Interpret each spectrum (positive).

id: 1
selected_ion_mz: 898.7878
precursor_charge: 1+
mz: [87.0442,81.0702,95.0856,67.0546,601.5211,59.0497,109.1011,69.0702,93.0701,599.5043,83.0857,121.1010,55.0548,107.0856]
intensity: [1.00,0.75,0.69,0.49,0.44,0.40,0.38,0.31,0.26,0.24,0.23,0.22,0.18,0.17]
annotation: ["C4H7O2+","C6H9+","C7H11+","C5H7+","C39H69O4+","C3H7O+","C8H13+","C5H9+","C7H9+","C37H68NaO4+","C6H11+",null,"C4H7+","C8H11+"]
Tentative composition C55H105NNaO6+. This ion alone may not settle the call. Observed at 7.1 min.

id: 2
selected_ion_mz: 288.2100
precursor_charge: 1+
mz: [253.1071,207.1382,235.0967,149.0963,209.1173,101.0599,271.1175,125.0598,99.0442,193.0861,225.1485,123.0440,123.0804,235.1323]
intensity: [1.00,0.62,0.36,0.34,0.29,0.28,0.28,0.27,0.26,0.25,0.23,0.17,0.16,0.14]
No confident match or formula. Observed at 2.0 min.

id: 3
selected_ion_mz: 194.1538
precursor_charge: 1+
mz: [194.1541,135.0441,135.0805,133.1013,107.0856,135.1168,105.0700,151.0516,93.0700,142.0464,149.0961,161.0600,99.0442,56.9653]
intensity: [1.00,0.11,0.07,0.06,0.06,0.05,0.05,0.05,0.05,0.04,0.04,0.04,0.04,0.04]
annotation: ["C12H20NO+ precursor",null,null,null,"C8H11+ loss of C4H9NO","C10H15+ loss of C2H5NO","C8H9+ loss of C4H11NO",null,"C7H9+",null,"C10H13O+ loss of C2H7N",null,null,null]
Tentative composition C12H20NO+. Observed at 2.8 min.
Chance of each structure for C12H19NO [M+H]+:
N-(1-adamantyl)acetamide, CC(=O)NC12CC3CC(CC(C3)C1)C2, p=17%
Cc1cc2c(o1)C(CCN)C(C)CC2, p=7%
CNCC1c2cc(C)oc2CCC1C, p=6%
not listed, p=70%

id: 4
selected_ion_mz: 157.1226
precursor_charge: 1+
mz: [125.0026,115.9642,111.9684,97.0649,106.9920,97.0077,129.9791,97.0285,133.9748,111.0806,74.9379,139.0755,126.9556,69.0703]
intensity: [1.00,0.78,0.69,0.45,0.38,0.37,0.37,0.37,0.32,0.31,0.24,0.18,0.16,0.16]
C9H17O2+; most likely C9H16O2 as [M+H]+. No structure assigned. Much of the strong signal is not assigned to this ion. Observed at 0.5 min.

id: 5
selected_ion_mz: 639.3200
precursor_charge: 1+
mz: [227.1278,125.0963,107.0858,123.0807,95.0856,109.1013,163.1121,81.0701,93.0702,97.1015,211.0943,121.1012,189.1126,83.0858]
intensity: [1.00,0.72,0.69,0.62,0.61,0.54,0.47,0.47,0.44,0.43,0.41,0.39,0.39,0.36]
Low-mass fragments fit 163.1121 C11H15O+, 109.1013 C8H13+, 107.0858 C8H11+, 97.1015 C7H13+, 95.0856 C7H11+, 93.0702 C7H9+, 83.0858 C6H11+, 81.0701 C6H9+. Ranked ion formulas (unconfirmed): C33H51O10S+ 0.09. Observed at 5.0 min.

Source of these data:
Organism: Homo sapiens
MS platform: Q Exactive
Material: vagina
Extract: ethanol-water (9:1)
Clinical group: healthy
Method: C18 positive ESI, Q Exactive
Title: Amerindians UrbanizationGradient
Repository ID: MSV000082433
